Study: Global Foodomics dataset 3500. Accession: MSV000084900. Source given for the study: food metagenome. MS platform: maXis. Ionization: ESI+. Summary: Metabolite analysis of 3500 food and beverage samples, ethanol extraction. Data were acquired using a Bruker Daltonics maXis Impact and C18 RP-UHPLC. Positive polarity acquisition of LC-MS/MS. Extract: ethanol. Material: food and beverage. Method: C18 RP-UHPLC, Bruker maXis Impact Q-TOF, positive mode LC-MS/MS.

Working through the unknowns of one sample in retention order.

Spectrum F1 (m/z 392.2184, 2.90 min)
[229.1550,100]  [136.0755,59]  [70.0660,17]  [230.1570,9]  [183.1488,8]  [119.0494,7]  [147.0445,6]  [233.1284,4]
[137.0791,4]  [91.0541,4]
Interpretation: Tentatively Tyr-Pro-Ile, CCC(C)C(NC(=O)C1CCCN1C(=O)C(N)Cc1ccc(O)cc1)C(=O)O or a related isomer (C20H29N3O5, [M+H]+).
Structure candidates for C20H29N3O5 [M+H]+, most likely first: Tyr-Pro-Ile, CCC(C)C(NC(=O)C1CCCN1C(=O)C(N)Cc1ccc(O)cc1)C(=O)O 0.11; other 0.89
Fragment ions: 70.0660: C4H8N+; 91.0541: C7H7+; 119.0494: C8H7O+; 136.0755: C8H10NO+; 147.0445: C9H7O2+; 183.1488: C10H19N2O+; 229.1550: C11H21N2O3+; 233.1284: C13H17N2O2+

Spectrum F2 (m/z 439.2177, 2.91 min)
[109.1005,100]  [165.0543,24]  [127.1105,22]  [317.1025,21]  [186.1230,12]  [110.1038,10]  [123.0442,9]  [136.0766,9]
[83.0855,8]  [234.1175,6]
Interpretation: Best ion formula, uncertain: C19H35O11+.
Fragment ions: 83.0855: C6H11+; 109.1005: C8H13+; 123.0442: C7H7O2+; 165.0543: C9H9O3+

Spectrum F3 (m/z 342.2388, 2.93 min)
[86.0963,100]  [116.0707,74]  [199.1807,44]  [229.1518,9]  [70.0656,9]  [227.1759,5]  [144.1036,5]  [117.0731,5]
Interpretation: Tentatively Ile-Ile-Pro, CCC(C)C(N)C(=O)NC(C(=O)N1CCCC1C(=O)O)C(C)CC or a related isomer (C17H31N3O4, [M+H]+). Class: Carboxylic acids and derivatives.
Structure candidates for C17H31N3O4 [M+H]+, most likely first: Ile-Ile-Pro, CCC(C)C(N)C(=O)NC(C(=O)N1CCCC1C(=O)O)C(C)CC 0.25; Ile-Leu-Pro, CCC(C)C(N)C(=O)NC(CC(C)C)C(=O)N1CCCC1C(=O)O 0.08; Leu-Ile-Pro, CCC(C)C(NC(=O)C(N)CC(C)C)C(=O)N1CCCC1C(=O)O 0.05; Leu-Leu-Pro, CC(C)CC(N)C(=O)NC(CC(C)C)C(=O)N1CCCC1C(=O)O 0.05; other 0.57
Fragment ions: 70.0656: C4H8N+; 86.0963: C5H12N+; 116.0707: C5H10NO2+; 199.1807: C11H23N2O+; 227.1759: C12H23N2O2+

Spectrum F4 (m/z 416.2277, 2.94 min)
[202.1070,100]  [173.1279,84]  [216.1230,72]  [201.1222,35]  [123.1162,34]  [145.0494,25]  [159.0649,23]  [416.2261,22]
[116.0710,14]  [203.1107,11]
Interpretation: Likely formula C20H33NO8 ([M+H]+, ion C20H34NO8+). A better scan would help confirm this.
Fragment ions: 116.0710: C5H10NO2+; 123.1162: C9H15+; 145.0494: C6H9O4+; 159.0649: C7H11O4+; 202.1070: C9H16NO4+; 216.1230: C10H18NO4+; 416.2261: C20H34NO8+ precursor

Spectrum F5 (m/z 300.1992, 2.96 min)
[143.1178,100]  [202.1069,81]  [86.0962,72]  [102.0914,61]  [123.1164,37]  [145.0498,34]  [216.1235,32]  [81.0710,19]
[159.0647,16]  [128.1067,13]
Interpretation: Low-mass fragments fit 143.1178 C7H15N2O+, 128.1067 C7H14NO+, 123.1164 C9H15+, 102.0914 C5H12NO+, 86.0962 C5H12N+.

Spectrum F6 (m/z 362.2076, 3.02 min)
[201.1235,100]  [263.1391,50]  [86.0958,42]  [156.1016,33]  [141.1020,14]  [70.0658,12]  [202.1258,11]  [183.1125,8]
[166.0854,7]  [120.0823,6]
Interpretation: Best ion formula, uncertain: C19H28N3O4+.
Structure candidates for C19H27N3O4 [M+H]+, most likely first: Val-Pro-Phe, CC(C)C(N)C(=O)N1CCCC1C(=O)NC(Cc1ccccc1)C(=O)O 0.12; other 0.88
Fragment ions: 70.0658: C4H8N+; 86.0958: C5H12N+; 141.1020: C7H13N2O+; 156.1016: C8H14NO2+; 166.0854: C9H12NO2+; 183.1125: C9H15N2O2+; 201.1235: C9H17N2O3+; 263.1391: C14H19N2O3+ (loss of C5H9NO)

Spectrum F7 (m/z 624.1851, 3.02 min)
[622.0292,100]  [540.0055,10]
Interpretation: Best ion formula, uncertain: C27H34N3O12S+. Much of the strong signal is not assigned to this ion.

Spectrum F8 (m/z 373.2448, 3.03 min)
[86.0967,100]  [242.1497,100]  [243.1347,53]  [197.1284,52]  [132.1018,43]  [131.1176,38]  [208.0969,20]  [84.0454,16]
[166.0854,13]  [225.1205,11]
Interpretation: Tentatively Gln-Leu-Ile, CCC(C)C(NC(=O)C(CC(C)C)NC(=O)C(N)CCC(N)=O)C(=O)O or a related isomer (C17H32N4O5, [M+H]+).
Fragment ions: 86.0967: C5H12N+; 131.1176: C6H15N2O+; 132.1018: C6H14NO2+; 166.0854: C9H12NO2+; 197.1284: C10H17N2O2+; 242.1497: C11H20N3O3+

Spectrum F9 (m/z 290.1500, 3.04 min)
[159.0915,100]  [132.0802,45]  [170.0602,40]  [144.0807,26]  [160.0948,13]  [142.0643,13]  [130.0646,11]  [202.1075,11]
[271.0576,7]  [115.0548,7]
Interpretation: Likely CC(C)(NC(=O)C(N)Cc1c[nH]c2ccccc12)C(=O)O or a close isomer (C15H19N3O3, [M+H]+). Class: Carboxylic acids and derivatives.
Structure candidates for C15H19N3O3 [M+H]+, most likely first: CC(C)(NC(=O)C(N)Cc1c[nH]c2ccccc12)C(=O)O 0.21; other 0.79
Fragment ions: 115.0548: C9H7+; 130.0646: C9H8N+; 132.0802: C9H10N+; 142.0643: C10H8N+; 144.0807: C10H10N+; 159.0915: C10H11N2+; 170.0602: C11H8NO+

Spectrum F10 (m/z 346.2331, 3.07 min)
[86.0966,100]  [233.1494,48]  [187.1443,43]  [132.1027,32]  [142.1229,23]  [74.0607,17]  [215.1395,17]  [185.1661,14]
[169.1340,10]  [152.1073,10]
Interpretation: Tentatively Thr-Leu-Ile, CCC(C)C(NC(=O)C(CC(C)C)NC(=O)C(N)C(C)O)C(=O)O or a related isomer (C16H31N3O5, [M+H]+).
Fragment ions: 74.0607: C3H8NO+; 86.0966: C5H12N+; 132.1027: C6H14NO2+; 142.1229: C8H16NO+; 152.1073: C9H14NO+; 169.1340: C9H17N2O+; 187.1443: C9H19N2O2+; 215.1395: C10H19N2O3+; 233.1494: C10H21N2O4+

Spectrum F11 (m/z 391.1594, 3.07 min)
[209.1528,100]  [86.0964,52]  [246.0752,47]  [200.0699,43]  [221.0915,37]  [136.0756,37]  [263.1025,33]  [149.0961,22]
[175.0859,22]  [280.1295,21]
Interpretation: Low-mass fragments fit 149.0961 C10H13O+, 136.0756 C8H10NO+, 86.0964 C5H12N+.

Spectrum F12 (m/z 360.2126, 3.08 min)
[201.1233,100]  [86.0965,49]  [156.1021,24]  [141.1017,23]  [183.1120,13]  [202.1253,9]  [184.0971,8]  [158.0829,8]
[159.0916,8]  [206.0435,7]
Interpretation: Tentatively Asp-Leu-Ile, CCC(C)C(NC(=O)C(CC(C)C)NC(=O)C(N)CC(=O)O)C(=O)O or a related isomer (C16H29N3O6, [M+H]+). Class: Polypeptides.
Structure candidates for C16H29N3O6 [M+H]+, most likely first: Asp-Ile-Ile, CCC(C)C(NC(=O)C(NC(=O)C(N)CC(=O)O)C(C)CC)C(=O)O 0.11; Asp-Leu-Ile, CCC(C)C(NC(=O)C(CC(C)C)NC(=O)C(N)CC(=O)O)C(=O)O 0.08; Asp-Leu-Leu, CC(C)CC(NC(=O)C(CC(C)C)NC(=O)C(N)CC(=O)O)C(=O)O 0.07; Asp-Ile-Leu, CCC(C)C(NC(=O)C(N)CC(=O)O)C(=O)NC(CC(C)C)C(=O)O 0.07; other 0.67
Fragment ions: 86.0965: C5H12N+; 141.1017: C7H13N2O+; 156.1021: C8H14NO2+; 159.0916: C10H11N2+; 183.1120: C9H15N2O2+; 184.0971: C9H14NO3+; 201.1233: C9H17N2O3+

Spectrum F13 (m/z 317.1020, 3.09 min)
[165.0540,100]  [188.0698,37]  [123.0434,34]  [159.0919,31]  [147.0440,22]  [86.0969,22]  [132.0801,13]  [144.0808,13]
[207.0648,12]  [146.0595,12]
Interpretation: Low-mass fragments fit 159.0919 C10H11N2+, 144.0808 C10H10N+, 132.0801 C9H10N+.

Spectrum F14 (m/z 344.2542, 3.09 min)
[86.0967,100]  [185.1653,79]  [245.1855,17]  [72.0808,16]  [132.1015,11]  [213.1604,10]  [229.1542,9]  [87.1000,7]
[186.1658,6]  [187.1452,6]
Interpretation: Tentatively Val-Leu-Ile, CCC(C)C(NC(=O)C(CC(C)C)NC(=O)C(N)C(C)C)C(=O)O or a related isomer (C17H33N3O4, [M+H]+). Class: Polypeptides.
Structure candidates for C17H33N3O4 [M+H]+, most likely first: Val-Ile-Ile, CCC(C)C(NC(=O)C(NC(=O)C(N)C(C)C)C(C)CC)C(=O)O 0.06; Val-Ile-Leu, CCC(C)C(NC(=O)C(N)C(C)C)C(=O)NC(CC(C)C)C(=O)O 0.04; Val-Leu-Ile, CCC(C)C(NC(=O)C(CC(C)C)NC(=O)C(N)C(C)C)C(=O)O 0.03; other 0.87
Fragment ions: 72.0808: C4H10N+; 86.0967: C5H12N+; 132.1015: C6H14NO2+; 185.1653: C10H21N2O+; 213.1604: C11H21N2O2+; 229.1542: C11H21N2O3+; 245.1855: C12H25N2O3+ (loss of C5H9NO)

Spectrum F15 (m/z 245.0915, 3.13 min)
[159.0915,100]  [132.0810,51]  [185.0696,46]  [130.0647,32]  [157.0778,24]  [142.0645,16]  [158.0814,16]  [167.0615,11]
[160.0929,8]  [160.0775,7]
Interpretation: Likely formula C13H12N2O3 ([M+H]+, ion C13H13N2O3+). Class: Indoles and derivatives.
Structure candidates for C13H12N2O3 [M+H]+, most likely first: O=C(O)CC(=O)NC=Cc1c[nH]c2ccccc12 (in silico) 0.05; 4-(1H-indol-3-yl)-2-oxopyrrolidine-3-carboxylic acid, O=C(O)C1C(=O)NCC1c1c[nH]c2ccccc12 0.05; other 0.90
Fragment ions: 130.0647: C9H8N+; 132.0810: C9H10N+; 142.0645: C10H8N+; 159.0915: C10H11N2+ (loss of C3H2O3)

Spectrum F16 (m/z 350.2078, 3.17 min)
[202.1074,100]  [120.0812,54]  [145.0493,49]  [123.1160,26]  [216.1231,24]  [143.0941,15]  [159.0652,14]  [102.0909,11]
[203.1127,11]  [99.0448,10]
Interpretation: Best ion formula, uncertain: C18H28N3O4+. This ion alone may not settle the call.
Fragment ions: 99.0448: C5H7O2+; 102.0909: C5H12NO+; 120.0812: C8H10N+; 123.1160: C9H15+; 145.0493: C6H9O4+; 159.0652: C7H11O4+; 202.1074: C9H16NO4+; 216.1231: C10H18NO4+

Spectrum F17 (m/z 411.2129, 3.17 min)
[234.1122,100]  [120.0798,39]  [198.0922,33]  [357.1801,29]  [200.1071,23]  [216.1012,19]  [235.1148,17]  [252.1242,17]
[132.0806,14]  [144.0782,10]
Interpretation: Losses from the precursor: 3 H2O to 357.1801. Low-mass fragments fit 132.0806 C9H10N+.

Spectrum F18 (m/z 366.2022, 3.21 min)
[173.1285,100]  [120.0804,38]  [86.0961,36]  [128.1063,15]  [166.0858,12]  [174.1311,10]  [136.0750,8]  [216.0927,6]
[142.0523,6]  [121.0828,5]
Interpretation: Tentatively Ser-Leu-Phe, CC(C)CC(NC(=O)C(N)CO)C(=O)NC(Cc1ccccc1)C(=O)O or a related isomer (C18H27N3O5, [M+H]+). Class: Polypeptides.
Structure candidates for C18H27N3O5 [M+H]+, most likely first: Ser-Leu-Phe, CC(C)CC(NC(=O)C(N)CO)C(=O)NC(Cc1ccccc1)C(=O)O 0.26; Ser-Ile-Phe, CCC(C)C(NC(=O)C(N)CO)C(=O)NC(Cc1ccccc1)C(=O)O 0.07; other 0.67
Fragment ions: 86.0961: C5H12N+; 120.0804: C8H10N+; 128.1063: C7H14NO+; 136.0750: C8H10NO+; 166.0858: C9H12NO2+; 173.1285: C8H17N2O2+

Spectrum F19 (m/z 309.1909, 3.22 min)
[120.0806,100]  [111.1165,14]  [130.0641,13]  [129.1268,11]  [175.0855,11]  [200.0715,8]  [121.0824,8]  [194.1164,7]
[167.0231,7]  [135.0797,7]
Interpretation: Losses from the precursor: C6H12O6 to 129.1268. Low-mass fragments fit 129.1268 C8H17O+, 120.0806 C8H10N+, 111.1165 C8H15+.

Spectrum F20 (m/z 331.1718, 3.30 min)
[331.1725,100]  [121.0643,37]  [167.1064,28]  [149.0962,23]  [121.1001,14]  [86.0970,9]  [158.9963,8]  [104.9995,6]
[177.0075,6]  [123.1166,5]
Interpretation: Low-mass fragments fit 149.0962 C10H13O+, 123.1166 C9H15+, 121.0643 C8H9O+.

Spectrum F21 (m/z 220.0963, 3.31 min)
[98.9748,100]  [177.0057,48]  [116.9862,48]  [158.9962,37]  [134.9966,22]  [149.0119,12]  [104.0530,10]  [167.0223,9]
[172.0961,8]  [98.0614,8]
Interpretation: Probably not a sample metabolite as such: calcium adduct ion, CaC6H18N3O3+.

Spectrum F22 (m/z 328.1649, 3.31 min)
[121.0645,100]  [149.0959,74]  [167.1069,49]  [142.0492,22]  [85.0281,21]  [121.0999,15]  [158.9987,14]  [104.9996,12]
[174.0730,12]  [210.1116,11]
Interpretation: Formula candidates: C18H22N3O3+ 0.54. Top candidate: [M+H]+ of C18H21N3O3. Under C18H22N3O3+: assigned ions: 210.1116 C11H16NO3+, 167.1069 C10H15O2+, 149.0959 C10H13O+, 142.0492 C6H8NO3+, 121.0645 C8H9O+, 85.0281 C4H5O2+.

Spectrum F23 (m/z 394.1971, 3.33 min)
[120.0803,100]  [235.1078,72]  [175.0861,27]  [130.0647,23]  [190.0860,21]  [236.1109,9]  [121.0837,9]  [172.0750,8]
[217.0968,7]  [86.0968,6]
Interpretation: Likely formula C19H27N3O6 ([M+H]+, ion C19H28N3O6+). Class: Polypeptides.
Structure candidates for C19H27N3O6 [M+H]+, most likely first: Asp-Phe-Leu, CC(C)CC(NC(=O)C(Cc1ccccc1)NC(=O)C(N)CC(=O)O)C(=O)O 0.30; Asp-Phe-Ile, CCC(C)C(NC(=O)C(Cc1ccccc1)NC(=O)C(N)CC(=O)O)C(=O)O 0.18; other 0.52
Fragment ions: 86.0968: C5H12N+; 120.0803: C8H10N+; 130.0647: C9H8N+; 172.0750: C11H10NO+; 175.0861: C10H11N2O+; 190.0860: C11H12NO2+; 217.0968: C12H13N2O2+; 235.1078: C12H15N2O3+

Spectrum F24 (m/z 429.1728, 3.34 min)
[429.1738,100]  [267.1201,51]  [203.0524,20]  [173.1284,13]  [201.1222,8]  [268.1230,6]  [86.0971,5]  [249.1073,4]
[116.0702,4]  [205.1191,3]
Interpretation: Losses from the precursor: C6H10O5 to 267.1201. Low-mass fragments fit 173.1284 C8H17N2O2+, 116.0702 C5H10NO2+.

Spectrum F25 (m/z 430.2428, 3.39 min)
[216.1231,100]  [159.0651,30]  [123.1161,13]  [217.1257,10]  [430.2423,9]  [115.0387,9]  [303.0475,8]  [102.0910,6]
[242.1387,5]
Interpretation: Likely COC(=O)CCC(=O)OCCN1C(C)(C)CC(OC(=O)CCC(=O)OC)CC1(C)C (C21H35NO8, [M+H]+). Class: Carboxylic acids and derivatives.
Structure candidates for C21H35NO8 [M+H]+, most likely first: COC(=O)CCC(=O)OCCN1C(C)(C)CC(OC(=O)CCC(=O)OC)CC1(C)C 0.78; other 0.22
Fragment ions: 102.0910: C5H12NO+; 115.0387: C5H7O3+ (*C(=O)CCC(=O)OC); 123.1161: C9H15+; 159.0651: C7H11O4+ (*CCOC(=O)CCC(=O)OC); 216.1231: C10H18NO4+; 242.1387: C12H20NO4+; 430.2423: C21H36NO8+ precursor

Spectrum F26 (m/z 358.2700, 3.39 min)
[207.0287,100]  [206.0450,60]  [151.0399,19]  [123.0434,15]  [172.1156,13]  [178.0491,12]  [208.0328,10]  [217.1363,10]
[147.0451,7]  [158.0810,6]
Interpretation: Composition C18H36N3O4+; not identified further. A better scan would help confirm this. Much of the strong signal is not assigned to this ion.

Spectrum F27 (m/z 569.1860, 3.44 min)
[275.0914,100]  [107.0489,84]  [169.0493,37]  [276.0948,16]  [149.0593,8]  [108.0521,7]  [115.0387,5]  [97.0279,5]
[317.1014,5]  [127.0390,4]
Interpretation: Likely formula C26H32O14 ([M+H]+, ion C26H33O14+). Class: Flavonoids.
Structure candidates for C26H32O14 [M+H]+, most likely first: O=C(CCc1ccc(O)cc1)c1c(O)cc(O)cc1OC1OC(COC2OCC(O)C(O)C2O)C(O)C(O)C1O 0.30; Phloretin xylosyl-galactoside, O=C(CCc1ccc(O)cc1)c1c(O)cc(O)cc1OC1OC(CO)C(O)C(O)C1OC1OC(CO)C(O)C1O 0.04; other 0.66
Fragment ions: 97.0279: C5H5O2+; 107.0489: C7H7O+; 115.0387: C5H7O3+; 127.0390: C6H7O3+; 149.0593: C9H9O2+; 169.0493: C8H9O4+; 275.0914: C15H15O5+; 317.1014: C17H17O6+

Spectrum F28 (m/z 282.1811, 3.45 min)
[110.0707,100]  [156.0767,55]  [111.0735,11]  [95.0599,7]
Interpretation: Likely 3-(1H-imidazol-5-yl)-2-(octanoylamino)propanoic acid, CCCCCCCC(=O)NC(Cc1cnc[nH]1)C(=O)O or a close isomer (C14H23N3O3, [M+H]+). Class: Carboxylic acids and derivatives.
Structure candidates for C14H23N3O3 [M+H]+, most likely first: 3-(1H-imidazol-5-yl)-2-(octanoylamino)propanoic acid, CCCCCCCC(=O)NC(Cc1cnc[nH]1)C(=O)O 0.18; other 0.82
Fragment ions: 95.0599: C5H7N2+; 110.0707: C5H8N3+; 156.0767: C6H10N3O2+

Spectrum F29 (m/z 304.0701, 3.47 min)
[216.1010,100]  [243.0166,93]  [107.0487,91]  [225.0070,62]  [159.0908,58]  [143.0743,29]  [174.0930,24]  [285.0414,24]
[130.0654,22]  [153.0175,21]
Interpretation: Low-mass fragments fit 130.0654 C9H8N+, 107.0487 C7H7O+.

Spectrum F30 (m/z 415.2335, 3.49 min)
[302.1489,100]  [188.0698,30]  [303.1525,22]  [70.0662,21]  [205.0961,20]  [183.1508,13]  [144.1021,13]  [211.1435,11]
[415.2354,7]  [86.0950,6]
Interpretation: Tentatively CCC(C)C(N)C(=O)N1CCCC1C(=O)NC(Cc1c[nH]c2ccccc12)C(=O)O or a related isomer (C22H30N4O4, [M+H]+). Class: Carboxylic acids and derivatives.
Structure candidates for C22H30N4O4 [M+H]+, most likely first: CCC(C)C(N)C(=O)N1CCCC1C(=O)NC(Cc1c[nH]c2ccccc12)C(=O)O 0.24; CC(C)CC(N)C(=O)N1CCCC1C(=O)NC(Cc1c[nH]c2ccccc12)C(=O)O 0.16; other 0.60
Fragment ions: 144.1021: C7H14NO2+; 188.0698: C11H10NO2+; 205.0961: C11H13N2O2+; 211.1435: C11H19N2O2+; 302.1489: C16H20N3O3+; 415.2354: C22H31N4O4+ precursor
